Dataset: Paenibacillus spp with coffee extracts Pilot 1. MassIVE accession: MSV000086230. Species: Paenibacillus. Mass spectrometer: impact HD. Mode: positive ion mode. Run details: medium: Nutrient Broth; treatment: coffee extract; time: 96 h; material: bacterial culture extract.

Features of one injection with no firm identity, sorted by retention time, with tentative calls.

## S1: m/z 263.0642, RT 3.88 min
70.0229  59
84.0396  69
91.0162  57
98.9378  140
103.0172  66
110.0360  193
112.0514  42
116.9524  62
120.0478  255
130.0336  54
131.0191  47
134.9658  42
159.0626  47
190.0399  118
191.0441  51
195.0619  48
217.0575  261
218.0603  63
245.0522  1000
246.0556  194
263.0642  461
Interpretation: Neutral losses: H2O to 245.0522, CH2O2 to 217.0575. Formula candidates: C10H12N2NaO5+ 0.32. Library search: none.

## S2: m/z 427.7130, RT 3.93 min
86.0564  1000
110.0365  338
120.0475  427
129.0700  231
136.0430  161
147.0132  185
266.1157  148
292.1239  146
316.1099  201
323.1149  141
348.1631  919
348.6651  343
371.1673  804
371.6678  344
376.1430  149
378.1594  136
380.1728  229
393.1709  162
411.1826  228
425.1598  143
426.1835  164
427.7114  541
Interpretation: No confident formula. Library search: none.

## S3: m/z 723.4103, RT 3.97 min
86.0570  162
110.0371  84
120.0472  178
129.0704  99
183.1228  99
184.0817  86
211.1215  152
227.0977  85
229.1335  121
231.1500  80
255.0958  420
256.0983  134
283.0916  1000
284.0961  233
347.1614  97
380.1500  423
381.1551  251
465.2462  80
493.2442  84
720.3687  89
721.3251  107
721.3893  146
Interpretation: No confident formula. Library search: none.

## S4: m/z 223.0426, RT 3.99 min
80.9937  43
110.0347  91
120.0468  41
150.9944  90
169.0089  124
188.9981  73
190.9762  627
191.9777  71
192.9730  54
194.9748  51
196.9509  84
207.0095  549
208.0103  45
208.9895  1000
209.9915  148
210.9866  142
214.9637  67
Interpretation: Likely inorganic or metal-containing ion. This scan alone may not settle the call.

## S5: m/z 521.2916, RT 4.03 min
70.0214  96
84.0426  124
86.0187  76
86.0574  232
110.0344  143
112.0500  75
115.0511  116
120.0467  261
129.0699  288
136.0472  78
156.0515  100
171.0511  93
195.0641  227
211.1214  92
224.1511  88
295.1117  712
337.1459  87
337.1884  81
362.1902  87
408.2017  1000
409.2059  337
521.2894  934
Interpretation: Fragments with one fitting formula: 112.0500 C4H6N3O+, 110.0344 C4H4N3O+. No confident formula. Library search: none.

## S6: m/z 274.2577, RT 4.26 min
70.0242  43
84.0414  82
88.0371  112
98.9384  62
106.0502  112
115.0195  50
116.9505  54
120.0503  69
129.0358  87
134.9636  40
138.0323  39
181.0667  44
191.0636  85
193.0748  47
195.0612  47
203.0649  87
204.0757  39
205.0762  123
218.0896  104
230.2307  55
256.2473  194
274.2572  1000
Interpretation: Neutral losses: H2O to 256.2473. No confident formula. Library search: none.

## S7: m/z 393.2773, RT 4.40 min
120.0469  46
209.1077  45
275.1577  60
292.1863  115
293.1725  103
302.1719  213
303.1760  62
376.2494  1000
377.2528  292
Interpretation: Neutral losses: NH3 to 376.2494. Formula candidates: C22H37N2O4+ 0.34. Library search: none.

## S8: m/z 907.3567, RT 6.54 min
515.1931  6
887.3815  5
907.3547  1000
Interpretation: Best ion formula, uncertain: C42H60NaO20+. This scan alone may not settle the call.

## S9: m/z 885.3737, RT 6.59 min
91.0152  111
119.0522  925
120.0548  99
377.0461  124
455.0928  114
495.1275  124
531.1259  40
571.1629  140 <C25H31O15+>
611.1928  54
649.2131  298 <C31H37O15+>
650.2154  122
689.2454  413
690.2458  193
729.2787  116 <C30H49O20+>
730.2778  44
767.2924  670 <C40H47O15+>
768.2968  294
769.2964  92
807.3264  432 <C36H55O20+ (C6H6 lost)>
808.3286  180
809.3295  65
885.3745  1000 <C42H61O20+ precursor>
Interpretation: Best ion formula, uncertain: C42H61O20+. This ion alone may not settle the call.

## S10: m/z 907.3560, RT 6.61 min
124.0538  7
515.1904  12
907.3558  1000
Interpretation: Best ion formula, uncertain: C42H60NaO20+. This scan alone may not settle the call.

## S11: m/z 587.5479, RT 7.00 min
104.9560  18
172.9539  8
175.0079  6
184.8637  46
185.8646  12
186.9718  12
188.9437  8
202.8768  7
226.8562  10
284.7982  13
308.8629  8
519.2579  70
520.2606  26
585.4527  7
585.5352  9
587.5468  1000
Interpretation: Likely inorganic or metal-containing ion. This scan alone may not settle the call.

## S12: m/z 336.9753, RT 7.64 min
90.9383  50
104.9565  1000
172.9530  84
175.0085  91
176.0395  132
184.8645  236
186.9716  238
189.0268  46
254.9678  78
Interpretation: Likely inorganic or metal-containing ion.

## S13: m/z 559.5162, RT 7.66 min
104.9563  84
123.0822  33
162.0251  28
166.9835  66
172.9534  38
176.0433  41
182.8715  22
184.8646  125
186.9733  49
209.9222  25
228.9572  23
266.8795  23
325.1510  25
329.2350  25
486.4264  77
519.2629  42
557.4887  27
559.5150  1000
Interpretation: Likely inorganic or metal-containing ion.

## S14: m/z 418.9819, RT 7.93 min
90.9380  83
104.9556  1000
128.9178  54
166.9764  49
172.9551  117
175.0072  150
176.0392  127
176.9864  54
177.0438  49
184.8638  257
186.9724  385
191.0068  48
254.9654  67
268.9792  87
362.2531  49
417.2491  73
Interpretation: Likely inorganic or metal-containing ion.

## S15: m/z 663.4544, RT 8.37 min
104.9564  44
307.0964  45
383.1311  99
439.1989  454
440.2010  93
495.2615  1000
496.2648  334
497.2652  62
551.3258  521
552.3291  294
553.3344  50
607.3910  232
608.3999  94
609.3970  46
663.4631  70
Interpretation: Best ion formula, uncertain: C42H64O4P+. The call may need more than this one scan.
